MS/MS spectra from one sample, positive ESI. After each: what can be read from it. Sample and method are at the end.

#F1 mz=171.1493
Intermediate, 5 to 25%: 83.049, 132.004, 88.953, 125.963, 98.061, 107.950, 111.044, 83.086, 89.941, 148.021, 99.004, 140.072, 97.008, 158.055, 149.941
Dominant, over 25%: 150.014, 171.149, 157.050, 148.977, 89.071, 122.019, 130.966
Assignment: Best ion formula, uncertain: C9H19N2O+. This spectrum alone may not be enough to confirm it. Some main peaks are unassigned, so the spectrum may be mixed. Retention 1.6 min.

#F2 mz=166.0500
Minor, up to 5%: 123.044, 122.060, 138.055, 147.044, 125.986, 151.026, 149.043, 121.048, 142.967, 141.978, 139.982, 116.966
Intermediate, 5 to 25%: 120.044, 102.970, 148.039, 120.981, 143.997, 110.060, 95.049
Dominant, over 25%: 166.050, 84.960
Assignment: Best ion formula, uncertain: C8H8NO3+. Possibly formed in the source. Retention 1.6 min.

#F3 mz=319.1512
Minor, up to 5%: 260.123, 277.087, 132.046, 114.056, 270.033, 187.089, 301.144, 255.019, 128.071, 232.081, 166.052, 111.056, 86.061
Intermediate, 5 to 25%: 259.119 [C13H15N4O2+], 278.132, 303.127, 231.076 [C12H11N2O3+], 233.139 [C12H17N4O+], 284.119
Dominant, over 25%: 277.129 [C13H17N4O3+], 319.151 [precursor], 302.124 [C14H16N5O3+]
Assignment: Best ion formula, uncertain: C14H19N6O3+. Estimated probability 0.77. Retention 1.7 min.

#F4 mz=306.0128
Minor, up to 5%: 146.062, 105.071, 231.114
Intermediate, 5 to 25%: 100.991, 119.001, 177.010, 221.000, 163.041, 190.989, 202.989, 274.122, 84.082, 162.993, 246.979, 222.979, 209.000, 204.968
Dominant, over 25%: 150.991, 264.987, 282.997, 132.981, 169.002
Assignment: Probably not a sample metabolite as such: iron adduct ion, FeC6H15N2O7Na+. Estimated probability 0.83. Retention 1.7 min.

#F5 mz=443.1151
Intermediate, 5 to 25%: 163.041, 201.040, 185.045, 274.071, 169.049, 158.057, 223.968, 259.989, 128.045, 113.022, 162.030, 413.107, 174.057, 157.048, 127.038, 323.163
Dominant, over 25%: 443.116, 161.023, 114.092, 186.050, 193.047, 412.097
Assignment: Low-mass fragments fit 114.092 C6H12NO+. No confident formula. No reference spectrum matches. Retention 1.7 min.

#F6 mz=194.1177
Minor, up to 5%: 136.048, 107.049 [C7H7O+], 123.044 [C7H7O2+], 161.059, 113.964, 122.060 [C7H8NO+], 105.070 [C8H9+], 110.060 [C6H8NO+], 95.049 [C6H7O+], 168.066, 133.065 [C9H9O+], 149.060, 162.063
Intermediate, 5 to 25%: 178.050, 150.055 [C8H8NO2+], 177.055, 140.071 [C7H10NO2+], 166.050, 145.028, 139.063
Dominant, over 25%: 194.117 [precursor], 135.044 [C8H7O2+]
Assignment: Likely formula C11H15NO2 ([M+H]+, ion C11H16NO2+). Estimated probability 0.71. Retention 1.7 min.

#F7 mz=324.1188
Minor, up to 5%: 96.044 [C5H6NO+], 128.071 [C6H10NO2+], 112.039, 85.029, 181.069, 249.087, 127.039, 266.077
Intermediate, 5 to 25%: 180.066 [C9H10NO3+], 139.050 [C6H7N2O2+], 75.044 [C3H7O2+], 164.034 [C8H6NO3+], 197.064, 168.066 [C8H10NO3+], 148.039 [C8H6NO2+], 260.066 [C12H10N3O4+], 126.055 [C6H8NO2+], 292.092 [C13H14N3O5+], 171.076 [C7H11N2O3+], 155.053
Dominant, over 25%: 196.060 [C9H10NO4+], 154.050 [C7H8NO3+]
Assignment: Best ion formula, uncertain: C14H18N3O6+. Estimated probability 0.81. Retention 1.7 min.

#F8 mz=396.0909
Minor, up to 5%: 147.045, 163.041, 111.006 [C3H4NaO3+], 85.029, 148.011, 309.061, 177.057, 181.088, 345.030, 140.072, 90.977, 149.878
Intermediate, 5 to 25%: 238.002, 234.041 [C11H8NO5+], 84.961, 153.093, 199.098
Dominant, over 25%: 147.005 [C6H4NaO3+], 396.090 [precursor], 185.045 [C8H9O5+]
Assignment: [M+Na]+ of C15H19NO10; a weak lead is DIMBOA + O-Hex, COc1ccc2c(c1)OC(OC1OC(CO)C(O)C(O)C1O)C(=O)N2O or something close to it. A better scan would help confirm this. Estimated probability 0.63. Retention 1.8 min.
Candidates for C15H19NO10 [M+Na]+, with the chance of each: DIMBOA + O-Hex, COc1ccc2c(c1)OC(OC1OC(CO)C(O)C(O)C1O)C(=O)N2O (0.63); COc1ccc2c(c1)OC(O)C(=O)N2OC1OC(CO)C(O)C(O)C1O (0.03); none of these (0.34)

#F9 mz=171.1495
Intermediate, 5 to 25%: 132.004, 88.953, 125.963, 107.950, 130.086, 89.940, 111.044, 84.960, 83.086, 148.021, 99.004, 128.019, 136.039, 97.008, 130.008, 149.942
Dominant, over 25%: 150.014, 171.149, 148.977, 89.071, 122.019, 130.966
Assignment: Best ion formula, uncertain: C9H19N2O+. This spectrum alone may not be enough to confirm it. Some main peaks are unassigned, so the spectrum may be mixed. Retention 1.8 min.

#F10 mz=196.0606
Intermediate, 5 to 25%: 122.060 [C7H8NO+], 151.039 [C8H7O3+], 131.974, 177.055, 179.056, 95.049 [C6H7O+], 136.049, 151.058, 93.070 [C7H9+], 180.068, 125.060 [C7H9O2+], 149.962, 137.049, 174.986, 145.030
Dominant, over 25%: 178.053, 150.055 [C8H8NO2+], 140.071 [C7H10NO2+], 196.061 [precursor], 113.964, 139.063 [C7H9NO2+•], 123.044 [C7H7O2+]
Assignment: Likely formula C9H9NO4 ([M+H]+, ion C9H10NO4+). Estimated probability 0.96. Retention 1.8 min.
Candidates for C9H9NO4 [M+H]+, with the chance of each: 2-Hydroxy-7-methoxy-2H-1,4-benzoxazin-3(4H)-one, COc1ccc2c(c1)OC(O)C(=O)N2 (0.42); none of these (0.58)

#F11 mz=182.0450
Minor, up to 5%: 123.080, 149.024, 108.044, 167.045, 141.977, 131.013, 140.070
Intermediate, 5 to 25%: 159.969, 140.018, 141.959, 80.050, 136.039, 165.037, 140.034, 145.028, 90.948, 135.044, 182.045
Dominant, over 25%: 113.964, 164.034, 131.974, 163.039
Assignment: Likely formula C8H7NO4 ([M+H]+, ion C8H8NO4+). Some main peaks are unassigned, so the spectrum may be mixed. Retention 1.8 min.

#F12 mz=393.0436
Minor, up to 5%: 164.043, 393.043 [precursor], 135.045, 194.047, 320.091, 119.050, 85.029, 84.081, 156.079, 239.027
Intermediate, 5 to 25%: 147.044 [C9H7O2+], 150.029, 185.021 [C9H6NaO3+], 247.043, 232.018, 166.052, 125.024, 230.990, 145.030
Dominant, over 25%: 231.011 [C6H8NaO8+], 163.039 [C9H7O3+], 149.024 [C8H5O3+]
Assignment: Tentatively 2-O-Caffeoylhydroxycitric acid, O=C(O)CC(O)(C(=O)O)C(OC(=O)C=Cc1ccc(O)c(O)c1)C(=O)O (C15H14O11, [M+Na]+). Estimated probability 0.57. Retention 1.8 min.
Candidates for C15H14O11 [M+Na]+, with the chance of each: 2-O-Caffeoylhydroxycitric acid, O=C(O)CC(O)(C(=O)O)C(OC(=O)C=Cc1ccc(O)c(O)c1)C(=O)O (0.57); none of these (0.43)

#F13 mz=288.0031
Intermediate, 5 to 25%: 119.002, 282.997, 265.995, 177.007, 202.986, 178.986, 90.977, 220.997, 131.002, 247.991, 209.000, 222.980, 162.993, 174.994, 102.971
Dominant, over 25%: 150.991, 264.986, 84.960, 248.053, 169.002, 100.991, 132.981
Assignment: Probably not a sample metabolite as such: calcium adduct ion, CaC9H9N2O5Na+. Estimated probability 0.73. Retention 1.8 min.

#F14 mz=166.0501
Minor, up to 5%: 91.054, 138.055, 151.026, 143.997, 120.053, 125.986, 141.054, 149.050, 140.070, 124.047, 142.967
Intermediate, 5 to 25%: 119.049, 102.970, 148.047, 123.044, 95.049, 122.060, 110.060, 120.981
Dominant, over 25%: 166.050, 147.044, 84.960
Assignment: Ion formula C8H8NO3+; adduct and structure open. Possibly formed in the source. Some main peaks are unassigned, so the spectrum may be mixed. Retention 1.9 min.

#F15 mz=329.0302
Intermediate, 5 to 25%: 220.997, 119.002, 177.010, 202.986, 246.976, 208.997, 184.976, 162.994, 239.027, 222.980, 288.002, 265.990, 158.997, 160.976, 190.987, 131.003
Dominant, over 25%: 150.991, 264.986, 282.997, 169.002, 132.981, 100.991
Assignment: Probably not a sample metabolite as such: calcium adduct ion, CaC10H13N2O8+. Estimated probability 0.66. Retention 1.9 min.

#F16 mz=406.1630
Intermediate, 5 to 25%: 156.086, 191.107 [C12H15O2+], 147.044 [C9H7O2+], 260.114, 149.096 [C10H13O+], 174.095 [C8H16NOS+], 156.102 [C8H14NO2+], 98.096 [C6H12N+], 84.045 [C4H6NO+], 210.122, 179.051, 216.069 [C9H14NO3S+], 199.036, 116.017 [C4H6NOS+], 157.069 [C8H13OS+], 76.022 [C2H6NS+], 130.050 [C5H8NO3+], 144.011 [C5H6NO2S+]
Dominant, over 25%: 259.111 [C11H19N2O3S+], 209.117 [C12H17O3+], 162.022 [C5H8NO3S+], 131.086 [C10H11+]
Assignment: Likely formula C16H27N3O7S ([M+H]+, ion C16H28N3O7S+). Class: Carboxylic acids and derivatives. A better scan would help confirm this. Estimated probability 0.81. Retention 1.9 min.
Candidates for C16H27N3O7S [M+H]+, with the chance of each: CCCC(CC=O)SCC(NC(=O)CCC(N)C(=O)O)C(=O)NCC(=O)O (0.30); none of these (0.70)

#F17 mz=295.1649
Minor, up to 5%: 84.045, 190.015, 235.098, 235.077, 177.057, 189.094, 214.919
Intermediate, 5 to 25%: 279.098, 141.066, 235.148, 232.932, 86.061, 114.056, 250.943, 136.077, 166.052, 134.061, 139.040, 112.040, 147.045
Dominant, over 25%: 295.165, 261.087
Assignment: Ion formula C15H23N2O4+; adduct and structure open. A better scan would help confirm this. Retention 1.9 min.

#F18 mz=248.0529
Minor, up to 5%: 83.011 [C2H4NaO2+], 161.042, 85.029 [C4H5O2+], 86.097, 84.960, 151.052, 180.104, 119.062, 88.076, 113.114, 131.172, 226.958, 100.919
Intermediate, 5 to 25%: 136.112, 187.024 [C8H6NNaO3+•], 124.087, 106.086, 216.026 [C9H7NNaO4+], 179.045, 188.031 [C8H7NNaO3+]
Dominant, over 25%: 248.053 [precursor], 160.037 [C7H7NNaO2+]
Assignment: Likely formula C10H11NO5 ([M+Na]+, ion C10H11NNaO5+). Another ion of the same compound would help confirm this. Estimated probability 0.89. Retention 1.9 min.

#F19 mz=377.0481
Minor, up to 5%: 213.001, 91.054, 187.036, 233.015, 197.129
Intermediate, 5 to 25%: 148.047, 119.049 [C8H7O+], 232.015, 170.029, 377.048 [precursor]
Dominant, over 25%: 231.011 [C6H8NaO8+], 147.044 [C9H7O2+], 169.026 [C9H6NaO2+]
Assignment: Tentatively O=C(O)CC(O)(C(=O)O)C(OC(=O)C=Cc1ccc(O)cc1)C(=O)O (C15H14O10, [M+Na]+). Estimated probability 0.61. Retention 1.9 min.
Candidates for C15H14O10 [M+Na]+, with the chance of each: O=C(O)CC(O)(C(=O)O)C(OC(=O)C=Cc1ccc(O)cc1)C(=O)O (0.61); none of these (0.39)

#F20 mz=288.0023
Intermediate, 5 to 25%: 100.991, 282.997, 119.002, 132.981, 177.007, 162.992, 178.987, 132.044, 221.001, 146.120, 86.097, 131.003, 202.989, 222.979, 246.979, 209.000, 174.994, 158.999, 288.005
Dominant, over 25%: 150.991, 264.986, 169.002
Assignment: Probably not a sample metabolite as such: calcium adduct ion, CaC9H9N2O5Na+. Estimated probability 0.73. Retention 2.0 min.

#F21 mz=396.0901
Minor, up to 5%: 379.087, 232.051, 161.045, 169.047, 96.018, 188.035, 216.027, 231.027, 157.047, 95.010, 113.021, 97.026, 231.015, 141.054, 204.059, 125.022, 127.039
Intermediate, 5 to 25%: 203.053 [C6H12NaO6+], 396.090 [precursor], 186.046
Dominant, over 25%: 185.042 [C6H10NaO5+], 231.048 [C7H12NaO7+]
Assignment: [M+Na]+ of C15H19NO10; probably DIMBOA + O-Hex, COc1ccc2c(c1)OC(OC1OC(CO)C(O)C(O)C1O)C(=O)N2O or a near isomer. Estimated probability 0.86. Retention 2.0 min.
Candidates for C15H19NO10 [M+Na]+, with the chance of each: DIMBOA + O-Hex, COc1ccc2c(c1)OC(OC1OC(CO)C(O)C(O)C1O)C(=O)N2O (0.86); none of these (0.14)

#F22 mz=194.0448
Minor, up to 5%: 135.044 [C8H7O2+], 150.055 [C8H8NO2+], 111.063, 137.047, 107.037
Intermediate, 5 to 25%: 95.049 [C6H7O+], 149.047 [C8H7NO2+•], 138.055 [C7H8NO2+], 117.033 [C8H5O+], 167.053, 122.060 [C7H8NO+], 151.026, 123.044 [C7H7O2+], 153.055, 149.060, 95.037, 163.039
Dominant, over 25%: 166.050 [C8H8NO3+], 177.055, 194.045 [precursor], 145.028, 110.060 [C6H8NO+]
Assignment: Ion formula C9H8NO4+; adduct and structure open. Estimated probability 1.00. Retention 2.0 min.
Candidates, with the chance of each: DIMBOA, COc1ccc2c(c1)OC(O)C(=O)N2O as [M+H-H2O]+ (0.30); 6-methoxy-2-oxo-1,3-benzoxazole-3-carbaldehyde, COc1ccc2c(c1)oc(=O)n2C=O as [M+H]+ (0.05); none of these (0.65)

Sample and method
Source: Zea mays with Bacillus subtilis
Mass spectrometer: Q-Exactive
Study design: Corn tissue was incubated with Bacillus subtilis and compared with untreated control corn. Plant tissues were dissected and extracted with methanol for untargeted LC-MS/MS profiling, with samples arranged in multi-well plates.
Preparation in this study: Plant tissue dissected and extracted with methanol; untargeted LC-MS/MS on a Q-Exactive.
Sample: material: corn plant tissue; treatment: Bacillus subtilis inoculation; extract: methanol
Study: Corn-Bacillus Interaction V
MassIVE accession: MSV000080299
